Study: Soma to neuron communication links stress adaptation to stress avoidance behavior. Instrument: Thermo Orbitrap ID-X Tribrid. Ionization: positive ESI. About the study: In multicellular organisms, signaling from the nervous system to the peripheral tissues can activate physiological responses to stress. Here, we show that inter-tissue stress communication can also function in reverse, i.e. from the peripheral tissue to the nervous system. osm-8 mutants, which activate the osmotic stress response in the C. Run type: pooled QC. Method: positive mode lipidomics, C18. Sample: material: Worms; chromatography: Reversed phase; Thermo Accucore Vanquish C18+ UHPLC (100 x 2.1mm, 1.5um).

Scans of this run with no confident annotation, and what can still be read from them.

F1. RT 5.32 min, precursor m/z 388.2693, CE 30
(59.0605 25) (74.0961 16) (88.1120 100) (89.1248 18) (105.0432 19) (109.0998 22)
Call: Ion formula probably C20H38NO6+. A better scan would help confirm this. The spectrum may be mixed.
Assigned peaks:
  74.0961 C4H12N+
  88.1120 C5H14N+

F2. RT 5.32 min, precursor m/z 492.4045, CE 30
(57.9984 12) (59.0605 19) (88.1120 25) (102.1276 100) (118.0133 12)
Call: Ion formula probably C30H54NO4+. The spectrum may be mixed.
Assigned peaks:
  88.1120 C5H14N+
  102.1276 C6H16N+
  118.0133 C3H4NO4+

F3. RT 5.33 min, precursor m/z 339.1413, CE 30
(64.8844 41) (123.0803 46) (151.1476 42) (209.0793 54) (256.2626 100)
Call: Ion formula C15H24NaO7+; adduct and structure open. Another ion of the same compound would help confirm this. The spectrum may be mixed.

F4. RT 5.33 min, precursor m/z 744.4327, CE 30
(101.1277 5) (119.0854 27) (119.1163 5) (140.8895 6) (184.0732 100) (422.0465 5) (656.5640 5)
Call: By mass alone: 119.0854 C9H11+. Tentative formulas, best first: C41H62NO11+ (57% of fragment height). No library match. The spectrum may be mixed.

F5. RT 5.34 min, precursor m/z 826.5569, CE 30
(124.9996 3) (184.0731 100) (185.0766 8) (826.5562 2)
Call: Ion formula probably C45H81NO10P+.
Assigned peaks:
  184.0731 C5H15NO4P+
  826.5562 C45H81NO10P+ precursor
Candidates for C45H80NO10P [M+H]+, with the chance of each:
  13% CCCCCCCCCCCCCCCCC(=O)OCC(COP(=O)([O-])OCC[N+](C)(C)C)OC(=O)CCCC=CCC1C=CC(=O)C1C=CC(O)CCCCC
  7% CCCCCCCCCCCCCCCCC(=O)OC(COC(=O)CCCC=CCC1C=CC(=O)C1C=CC(O)CCCCC)COP(=O)([O-])OCC[N+](C)(C)C
  80% none of these

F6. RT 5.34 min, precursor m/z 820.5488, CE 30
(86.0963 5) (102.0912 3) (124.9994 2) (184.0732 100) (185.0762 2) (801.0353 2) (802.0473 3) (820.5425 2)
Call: Probably PC 38:7;O, C46H78NO9P, as [M+H]+.
Assigned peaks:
  86.0963 C5H12N+
  184.0732 C5H15NO4P+
  820.5425 C46H79NO9P+ precursor

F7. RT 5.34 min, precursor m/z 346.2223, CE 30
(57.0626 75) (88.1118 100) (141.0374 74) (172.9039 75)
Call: Ion formula probably C17H32NO6+. A better scan would help confirm this. Much of the strong signal is not assigned to this ion.

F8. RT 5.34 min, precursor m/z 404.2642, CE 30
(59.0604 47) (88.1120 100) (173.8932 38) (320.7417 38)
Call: Ion formula probably C20H38NO7+. A better scan would help confirm this. Much of the strong signal is not assigned to this ion.
